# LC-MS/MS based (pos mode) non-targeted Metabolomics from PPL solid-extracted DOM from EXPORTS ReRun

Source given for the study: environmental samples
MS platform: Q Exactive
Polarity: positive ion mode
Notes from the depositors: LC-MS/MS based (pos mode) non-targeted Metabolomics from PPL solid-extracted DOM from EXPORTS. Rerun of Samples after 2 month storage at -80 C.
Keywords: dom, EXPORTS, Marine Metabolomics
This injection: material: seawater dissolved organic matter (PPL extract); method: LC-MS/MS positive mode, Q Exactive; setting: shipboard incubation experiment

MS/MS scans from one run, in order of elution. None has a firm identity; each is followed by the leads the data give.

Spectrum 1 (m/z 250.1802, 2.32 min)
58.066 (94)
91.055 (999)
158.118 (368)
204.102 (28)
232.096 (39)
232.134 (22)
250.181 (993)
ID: Likely formula C15H24NO2 ([M]+, ion C15H24NO2+). Estimated probability 0.89.
Possible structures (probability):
C[N+](C)(CCCCCC(=O)O)Cc1ccccc1 as [M]+ (in silico), p=0.21
8-(benzylamino)octanoic acid, O=C(O)CCCCCCCNCc1ccccc1 as [M+H]+, p=0.03
other, p=0.76
Fragment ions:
m/z 58.066 C3H8N+
m/z 91.055 C7H7+
m/z 158.118 C8H16NO2+ loss of C7H8
m/z 250.181 precursor

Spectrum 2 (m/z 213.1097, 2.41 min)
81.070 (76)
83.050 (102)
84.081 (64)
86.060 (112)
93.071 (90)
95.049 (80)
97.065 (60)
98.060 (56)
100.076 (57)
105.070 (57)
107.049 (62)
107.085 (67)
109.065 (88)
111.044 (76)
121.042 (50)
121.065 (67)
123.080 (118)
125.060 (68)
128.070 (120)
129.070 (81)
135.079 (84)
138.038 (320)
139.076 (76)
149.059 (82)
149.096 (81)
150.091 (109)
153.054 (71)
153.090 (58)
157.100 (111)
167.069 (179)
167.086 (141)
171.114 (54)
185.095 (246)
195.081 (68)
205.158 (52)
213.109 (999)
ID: Precursor loses C2H6O to 167.069, C2H4O2 to 153.090. Low-mass fragments fit 139.076 C8H11O2+, 84.081 C5H10N+.

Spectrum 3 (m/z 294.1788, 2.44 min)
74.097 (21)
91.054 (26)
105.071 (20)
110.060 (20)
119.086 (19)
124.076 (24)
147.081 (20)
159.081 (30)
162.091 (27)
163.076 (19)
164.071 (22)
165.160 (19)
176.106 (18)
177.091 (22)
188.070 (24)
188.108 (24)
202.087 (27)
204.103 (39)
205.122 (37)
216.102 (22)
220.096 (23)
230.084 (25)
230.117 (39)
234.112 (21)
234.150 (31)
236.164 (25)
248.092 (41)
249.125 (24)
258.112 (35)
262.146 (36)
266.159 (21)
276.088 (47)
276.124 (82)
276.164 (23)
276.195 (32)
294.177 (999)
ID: Low-mass fragments fit 110.060 C6H8NO+, 91.054 C7H7+, 74.097 C4H12N+.

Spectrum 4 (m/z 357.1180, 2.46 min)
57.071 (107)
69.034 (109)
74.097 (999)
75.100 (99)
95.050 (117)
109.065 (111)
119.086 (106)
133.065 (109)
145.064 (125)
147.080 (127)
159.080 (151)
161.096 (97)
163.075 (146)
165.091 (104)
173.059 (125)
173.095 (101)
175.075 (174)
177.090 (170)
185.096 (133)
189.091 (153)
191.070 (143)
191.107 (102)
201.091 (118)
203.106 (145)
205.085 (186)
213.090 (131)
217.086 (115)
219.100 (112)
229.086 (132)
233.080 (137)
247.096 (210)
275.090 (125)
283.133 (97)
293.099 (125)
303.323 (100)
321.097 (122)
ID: Best ion formula, uncertain: C16H21O9+. A better scan would help confirm this. Estimated probability 0.78.
Possible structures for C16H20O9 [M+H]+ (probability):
Veranisatin B, COC(=O)C1(O)C2CC3(C(C)CCC3(O)C13COC3=O)C(O)C(=O)O2, p=0.11
other, p=0.89
Fragment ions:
m/z 57.071 C4H9+
m/z 69.034 C4H5O+
m/z 95.050 C6H7O+
m/z 109.065 C7H9O+
m/z 119.086 C9H11+
m/z 133.065 C9H9O+
m/z 147.080 C10H11O+
m/z 159.080 C11H11O+
m/z 161.096 C11H13O+
m/z 163.075 C10H11O2+
m/z 165.091 C10H13O2+
m/z 173.059 C11H9O2+
m/z 175.075 C11H11O2+
m/z 185.096 C13H13O+
m/z 189.091 C12H13O2+
m/z 191.070 C11H11O3+
m/z 191.107 C12H15O2+
m/z 217.086 C13H13O3+
m/z 229.086 C14H13O3+
m/z 247.096 C14H15O4+
m/z 321.097 C16H17O7+ loss of 2 H2O

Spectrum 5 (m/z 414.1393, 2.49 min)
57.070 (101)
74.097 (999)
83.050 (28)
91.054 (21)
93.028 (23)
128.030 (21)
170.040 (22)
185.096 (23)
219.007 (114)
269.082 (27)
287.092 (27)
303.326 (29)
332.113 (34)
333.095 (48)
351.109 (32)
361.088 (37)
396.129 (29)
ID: Candidate ion formulas, none certain: C18H24NO10+ (56% of fragment height). Under C18H24NO10+: fragments: 74.097 C4H12N+, 57.070 C4H9+.

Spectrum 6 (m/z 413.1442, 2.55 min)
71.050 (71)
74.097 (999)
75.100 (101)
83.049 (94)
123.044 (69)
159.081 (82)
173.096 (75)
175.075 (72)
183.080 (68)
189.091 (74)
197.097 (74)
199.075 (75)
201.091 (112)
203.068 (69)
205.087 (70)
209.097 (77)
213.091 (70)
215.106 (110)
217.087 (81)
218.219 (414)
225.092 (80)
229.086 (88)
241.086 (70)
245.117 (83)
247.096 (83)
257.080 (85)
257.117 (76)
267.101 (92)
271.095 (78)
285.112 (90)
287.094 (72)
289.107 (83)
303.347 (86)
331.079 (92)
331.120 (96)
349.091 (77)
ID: Best ion formula, uncertain: C19H25O10+. Some main peaks are unassigned, so the spectrum may be mixed.

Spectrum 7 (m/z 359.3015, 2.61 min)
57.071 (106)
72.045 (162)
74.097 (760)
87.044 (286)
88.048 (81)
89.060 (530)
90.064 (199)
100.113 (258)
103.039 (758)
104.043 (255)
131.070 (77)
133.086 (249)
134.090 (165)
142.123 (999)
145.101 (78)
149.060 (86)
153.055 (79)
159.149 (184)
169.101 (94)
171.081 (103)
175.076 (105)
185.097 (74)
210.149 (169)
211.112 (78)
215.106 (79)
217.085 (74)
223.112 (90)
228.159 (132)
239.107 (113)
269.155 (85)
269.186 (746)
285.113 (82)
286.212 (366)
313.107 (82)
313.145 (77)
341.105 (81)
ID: Low-mass fragments fit 159.149 C8H19N2O+, 142.123 C8H16NO+, 103.039 C4H7O3+, 100.113 C6H14N+, 89.060 C4H9O2+, 87.044 C4H7O2+, 74.097 C4H12N+, 72.045 C3H6NO+.

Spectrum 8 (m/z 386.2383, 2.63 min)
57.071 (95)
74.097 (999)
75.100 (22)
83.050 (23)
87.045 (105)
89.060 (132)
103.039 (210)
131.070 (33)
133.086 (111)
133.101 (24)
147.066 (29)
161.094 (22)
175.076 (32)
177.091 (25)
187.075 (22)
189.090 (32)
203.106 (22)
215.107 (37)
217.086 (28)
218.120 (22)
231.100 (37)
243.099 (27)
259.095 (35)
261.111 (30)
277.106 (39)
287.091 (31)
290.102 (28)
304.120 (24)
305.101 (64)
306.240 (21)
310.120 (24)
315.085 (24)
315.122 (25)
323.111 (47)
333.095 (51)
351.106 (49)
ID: Best ion formula, uncertain: C16H36NO9+. Estimated probability 0.84.
Fragment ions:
m/z 57.071 C4H9+
m/z 87.045 C4H7O2+
m/z 89.060 C4H9O2+
m/z 103.039 C4H7O3+
m/z 133.086 C6H13O3+
